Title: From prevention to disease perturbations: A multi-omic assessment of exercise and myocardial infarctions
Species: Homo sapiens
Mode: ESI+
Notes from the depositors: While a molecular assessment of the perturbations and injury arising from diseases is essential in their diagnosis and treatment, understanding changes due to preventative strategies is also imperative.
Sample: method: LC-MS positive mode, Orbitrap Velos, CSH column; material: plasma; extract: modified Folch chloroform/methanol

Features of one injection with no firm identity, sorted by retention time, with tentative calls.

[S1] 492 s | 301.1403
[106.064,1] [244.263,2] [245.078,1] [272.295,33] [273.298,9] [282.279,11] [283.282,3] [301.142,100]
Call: Composition C16H22NaO4+; not identified further. Another ion of the same compound would help confirm this.

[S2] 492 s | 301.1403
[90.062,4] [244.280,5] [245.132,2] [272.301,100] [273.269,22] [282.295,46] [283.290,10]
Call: Composition C16H22NaO4+; not identified further. Another ion of the same compound would help confirm this. Much of the strong signal is not assigned to this ion.

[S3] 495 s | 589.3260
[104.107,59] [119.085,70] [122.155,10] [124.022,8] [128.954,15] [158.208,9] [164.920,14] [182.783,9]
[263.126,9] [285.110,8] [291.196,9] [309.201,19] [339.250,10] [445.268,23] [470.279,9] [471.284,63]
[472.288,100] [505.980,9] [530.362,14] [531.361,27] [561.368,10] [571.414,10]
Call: By mass alone: 119.085 C9H11+, 104.107 C5H14NO+. Possible markers: 104.107 (choline). Ranked ion formulas (unconfirmed): C35H45N2O6+, score 0.18.
